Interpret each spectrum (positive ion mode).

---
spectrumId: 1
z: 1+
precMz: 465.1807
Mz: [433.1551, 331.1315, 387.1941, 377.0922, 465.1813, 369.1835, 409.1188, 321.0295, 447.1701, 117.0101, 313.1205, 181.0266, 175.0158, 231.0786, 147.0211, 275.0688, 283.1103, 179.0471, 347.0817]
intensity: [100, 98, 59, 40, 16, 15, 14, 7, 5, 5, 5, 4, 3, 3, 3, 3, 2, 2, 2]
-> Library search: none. Candidate ion formulas, none certain: C20H35O8P2+ (score 0.61, explains 100%). The first would be C20H34O8P2 as [M+H]+. If C20H35O8P2+: main product ions: 447.1701 C20H33O7P2+, 433.1551 C19H31O7P2+, 409.1188 C16H27O8P2+, 377.0922 C15H23O7P2+, 369.1835 C19H30O5P+, 321.0295 C11H15O7P2+, 313.1205 C15H22O5P+, 181.0266 C5H10O5P+. Precursor loses CH4O to 433.1551, C4H8 to 409.1188. Eluted at 4.5 min.

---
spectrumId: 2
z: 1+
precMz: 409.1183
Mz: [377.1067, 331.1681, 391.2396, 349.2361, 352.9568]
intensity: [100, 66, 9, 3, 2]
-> Reads as metal adduct ion. This scan alone may not settle the call. (p = 0.79). Eluted at 4.3 min.

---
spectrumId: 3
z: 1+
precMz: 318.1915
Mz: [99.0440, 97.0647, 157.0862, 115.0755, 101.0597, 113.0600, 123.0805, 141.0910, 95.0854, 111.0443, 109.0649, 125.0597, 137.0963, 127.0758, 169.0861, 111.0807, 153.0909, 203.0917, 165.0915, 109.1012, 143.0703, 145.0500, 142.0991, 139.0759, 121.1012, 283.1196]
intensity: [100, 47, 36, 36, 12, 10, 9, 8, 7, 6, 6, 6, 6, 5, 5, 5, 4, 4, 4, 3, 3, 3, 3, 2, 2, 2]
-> Ion C15H28NO6+, likely [M+NH4]+ of C15H24O6; structure open. (p = 0.87). Eluted at 4.5 min.
Structure candidates for C15H24O6 [M+NH4]+, most likely first: CC=COC1C(C2COC(C)(C)O2)OC2OC(C)(C)OC21 0.11; other 0.89
Annotated peaks: m/z 169.0861 C9H13O3+; m/z 157.0862 C8H13O3+; m/z 153.0909 C9H13O2+; m/z 141.0910 C8H13O2+; m/z 137.0963 C9H13O+; m/z 127.0758 C7H11O2+; m/z 125.0597 C7H9O2+; m/z 123.0805 C8H11O+; m/z 115.0755 C6H11O2+; m/z 113.0600 C6H9O2+; m/z 111.0807 C7H11O+; m/z 111.0443 C6H7O2+; m/z 109.0649 C7H9O+; m/z 101.0597 C5H9O2+; m/z 99.0440 C5H7O2+; m/z 97.0647 C6H9O+; m/z 95.0854 C7H11+

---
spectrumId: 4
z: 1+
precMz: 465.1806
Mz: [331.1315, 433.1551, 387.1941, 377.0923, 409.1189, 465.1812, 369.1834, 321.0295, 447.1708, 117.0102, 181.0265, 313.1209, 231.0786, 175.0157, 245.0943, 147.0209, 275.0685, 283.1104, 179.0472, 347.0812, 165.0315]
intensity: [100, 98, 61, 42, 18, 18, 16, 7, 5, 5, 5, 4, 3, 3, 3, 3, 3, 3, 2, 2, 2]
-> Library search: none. Candidate ion formulas, none certain: C20H35O8P2+ (score 0.63, explains 100%). The first would be C20H34O8P2 as [M+H]+. If C20H35O8P2+: peaks explained: 447.1708 C20H33O7P2+, 433.1551 C19H31O7P2+, 409.1189 C16H27O8P2+, 377.0923 C15H23O7P2+, 369.1834 C19H30O5P+, 321.0295 C11H15O7P2+, 313.1209 C15H22O5P+, 181.0265 C5H10O5P+. Precursor loses CH4O to 433.1551, C4H8 to 409.1189. Eluted at 4.4 min.

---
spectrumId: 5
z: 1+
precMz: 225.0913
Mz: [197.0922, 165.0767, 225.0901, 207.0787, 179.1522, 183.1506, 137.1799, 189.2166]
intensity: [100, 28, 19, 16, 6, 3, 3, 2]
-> Ion formula probably C15H13O2+. Much of the strong signal is not assigned to this ion. Eluted at 4.4 min.

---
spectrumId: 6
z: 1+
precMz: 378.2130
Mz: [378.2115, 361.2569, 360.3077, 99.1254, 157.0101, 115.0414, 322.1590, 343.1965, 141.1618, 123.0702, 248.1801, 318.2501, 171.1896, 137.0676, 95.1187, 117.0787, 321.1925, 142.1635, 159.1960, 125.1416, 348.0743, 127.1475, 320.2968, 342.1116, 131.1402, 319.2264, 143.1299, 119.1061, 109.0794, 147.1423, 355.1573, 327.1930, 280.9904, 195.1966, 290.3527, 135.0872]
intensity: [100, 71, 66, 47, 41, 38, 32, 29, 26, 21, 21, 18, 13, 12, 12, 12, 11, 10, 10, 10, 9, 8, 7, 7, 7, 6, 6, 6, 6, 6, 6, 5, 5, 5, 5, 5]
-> Ion formula probably C17H32NO8+. This scan alone may not settle the call. Much of the strong signal is not assigned to this ion. Eluted at 4.5 min.

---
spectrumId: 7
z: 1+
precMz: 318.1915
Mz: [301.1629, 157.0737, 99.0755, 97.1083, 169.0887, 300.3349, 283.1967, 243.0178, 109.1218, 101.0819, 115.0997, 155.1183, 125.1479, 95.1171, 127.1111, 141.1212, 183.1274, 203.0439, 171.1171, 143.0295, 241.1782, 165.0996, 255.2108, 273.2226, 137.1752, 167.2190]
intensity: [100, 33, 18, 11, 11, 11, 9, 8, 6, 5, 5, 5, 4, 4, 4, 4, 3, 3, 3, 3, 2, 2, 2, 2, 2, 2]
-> Composition C15H28NO6+; not identified further. This scan alone may not settle the call. Eluted at 4.5 min.

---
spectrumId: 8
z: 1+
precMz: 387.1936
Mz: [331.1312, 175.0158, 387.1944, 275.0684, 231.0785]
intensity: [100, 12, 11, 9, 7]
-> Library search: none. Candidate ion formulas, none certain: C19H32O6P+ (score 0.50, explains 100%). Precursor loses C4H8 to 331.1312. Eluted at 4.3 min.

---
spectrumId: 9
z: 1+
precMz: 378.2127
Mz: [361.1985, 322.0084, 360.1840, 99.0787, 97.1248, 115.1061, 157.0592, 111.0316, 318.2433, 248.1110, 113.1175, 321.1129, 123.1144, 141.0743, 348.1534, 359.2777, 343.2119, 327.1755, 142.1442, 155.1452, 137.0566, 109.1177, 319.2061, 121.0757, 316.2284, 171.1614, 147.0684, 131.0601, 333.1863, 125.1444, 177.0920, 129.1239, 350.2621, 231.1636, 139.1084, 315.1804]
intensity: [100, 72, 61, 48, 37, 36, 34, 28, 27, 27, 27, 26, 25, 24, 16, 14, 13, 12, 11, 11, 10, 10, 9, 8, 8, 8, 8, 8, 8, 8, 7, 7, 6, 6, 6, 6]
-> Ion formula probably C17H32NO8+. This scan alone may not settle the call. Much of the strong signal is not assigned to this ion. Eluted at 4.4 min.

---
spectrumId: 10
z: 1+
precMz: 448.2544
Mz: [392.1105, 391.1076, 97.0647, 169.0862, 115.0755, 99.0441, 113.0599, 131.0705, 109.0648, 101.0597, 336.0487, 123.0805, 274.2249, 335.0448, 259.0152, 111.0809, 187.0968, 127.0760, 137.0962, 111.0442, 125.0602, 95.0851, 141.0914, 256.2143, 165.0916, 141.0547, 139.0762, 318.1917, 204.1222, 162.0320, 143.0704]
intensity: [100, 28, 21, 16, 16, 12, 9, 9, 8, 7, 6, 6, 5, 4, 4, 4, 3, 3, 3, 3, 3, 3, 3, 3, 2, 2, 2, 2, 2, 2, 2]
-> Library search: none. Formula: undetermined. Low-mass fragments fit 131.0705 C6H11O3+, 123.0805 C8H11O+, 115.0755 C6H11O2+, 113.0599 C6H9O2+, 109.0648 C7H9O+, 101.0597 C5H9O2+, 99.0441 C5H7O2+, 97.0647 C6H9O+. Eluted at 4.3 min.

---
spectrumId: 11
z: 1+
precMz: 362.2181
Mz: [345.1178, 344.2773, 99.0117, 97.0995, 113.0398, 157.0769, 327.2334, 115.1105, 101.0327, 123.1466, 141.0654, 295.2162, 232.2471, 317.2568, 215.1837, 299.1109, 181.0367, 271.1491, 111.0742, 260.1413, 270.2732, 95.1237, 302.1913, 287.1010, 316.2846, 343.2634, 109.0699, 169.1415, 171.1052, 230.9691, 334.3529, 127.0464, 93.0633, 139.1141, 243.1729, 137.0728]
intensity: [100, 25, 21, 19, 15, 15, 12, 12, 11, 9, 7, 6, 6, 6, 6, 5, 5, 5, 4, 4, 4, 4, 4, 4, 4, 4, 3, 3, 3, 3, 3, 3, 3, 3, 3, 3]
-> Ion formula probably C17H32NO7+. This scan alone may not settle the call. Much of the strong signal is not assigned to this ion. Eluted at 4.4 min.

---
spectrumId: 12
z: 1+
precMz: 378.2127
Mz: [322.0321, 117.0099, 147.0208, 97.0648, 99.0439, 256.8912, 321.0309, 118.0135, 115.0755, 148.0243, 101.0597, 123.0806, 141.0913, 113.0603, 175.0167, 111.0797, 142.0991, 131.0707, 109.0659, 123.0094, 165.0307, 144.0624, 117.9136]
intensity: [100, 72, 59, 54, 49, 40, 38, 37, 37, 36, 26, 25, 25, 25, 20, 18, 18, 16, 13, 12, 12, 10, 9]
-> Ion formula probably C17H32NO8+. This scan alone may not settle the call. (p = 0.81). Eluted at 4.4 min.
Annotated peaks: m/z 148.0243 C4H6NO5+; m/z 141.0913 C8H13O2+; m/z 131.0707 C6H11O3+; m/z 123.0806 C8H11O+; m/z 118.0135 C3H4NO4+; m/z 115.0755 C6H11O2+; m/z 113.0603 C6H9O2+; m/z 111.0797 C7H11O+; m/z 109.0659 C7H9O+; m/z 101.0597 C5H9O2+; m/z 99.0439 C5H7O2+; m/z 97.0648 C6H9O+

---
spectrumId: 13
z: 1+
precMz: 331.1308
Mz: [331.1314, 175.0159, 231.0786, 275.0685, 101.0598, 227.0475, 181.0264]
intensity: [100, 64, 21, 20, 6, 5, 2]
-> Ion formula probably C15H24O6P+. (p = 0.50). Eluted at 4.5 min.
Structure candidates for C15H23O6P [M+H]+, most likely first: CCCCOP(=O)(OCC1(CO)COC1)Oc1ccccc1 (in silico) 0.15; other 0.85
Annotated peaks: m/z 331.1314 precursor; m/z 275.0685 C11H16O6P+ (C4H8 lost); m/z 231.0786 C10H16O4P+; m/z 227.0475 C10H12O4P+; m/z 175.0159 C6H8O4P+; m/z 101.0598 C5H9O2+

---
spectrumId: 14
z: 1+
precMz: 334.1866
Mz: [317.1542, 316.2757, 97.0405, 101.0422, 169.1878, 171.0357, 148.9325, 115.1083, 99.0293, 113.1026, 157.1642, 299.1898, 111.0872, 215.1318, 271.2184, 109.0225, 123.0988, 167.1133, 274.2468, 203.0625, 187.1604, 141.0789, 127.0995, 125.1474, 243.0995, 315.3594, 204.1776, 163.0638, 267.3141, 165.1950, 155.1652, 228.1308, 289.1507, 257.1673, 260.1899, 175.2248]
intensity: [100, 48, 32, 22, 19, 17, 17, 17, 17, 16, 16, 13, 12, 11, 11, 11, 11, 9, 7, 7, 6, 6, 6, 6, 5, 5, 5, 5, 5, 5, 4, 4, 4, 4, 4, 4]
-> Ion formula probably C15H28NO7+. This scan alone may not settle the call. Eluted at 4.4 min.

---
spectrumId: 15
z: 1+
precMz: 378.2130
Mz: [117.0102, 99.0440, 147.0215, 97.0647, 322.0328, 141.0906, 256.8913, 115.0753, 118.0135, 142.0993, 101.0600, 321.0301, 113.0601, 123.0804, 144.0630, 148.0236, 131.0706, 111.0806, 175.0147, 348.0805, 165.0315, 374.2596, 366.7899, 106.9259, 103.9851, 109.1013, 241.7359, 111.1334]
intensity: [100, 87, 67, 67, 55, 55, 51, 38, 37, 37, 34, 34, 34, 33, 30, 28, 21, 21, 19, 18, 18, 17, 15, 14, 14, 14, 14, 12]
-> Ion formula probably C17H32NO8+. This scan alone may not settle the call. (p = 0.78). Eluted at 4.5 min.
Annotated peaks: m/z 141.0906 C8H13O2+; m/z 131.0706 C6H11O3+; m/z 123.0804 C8H11O+; m/z 115.0753 C6H11O2+; m/z 113.0601 C6H9O2+; m/z 111.0806 C7H11O+; m/z 109.1013 C8H13+; m/z 101.0600 C5H9O2+; m/z 99.0440 C5H7O2+; m/z 97.0647 C6H9O+

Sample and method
Species: Homo sapiens
Instrument: LTQ Velos ETD
This injection: method: LC-MS/MS lipidomics positive mode; material: blood plasma; clinical group: reference population, no known metabolic disease
Title: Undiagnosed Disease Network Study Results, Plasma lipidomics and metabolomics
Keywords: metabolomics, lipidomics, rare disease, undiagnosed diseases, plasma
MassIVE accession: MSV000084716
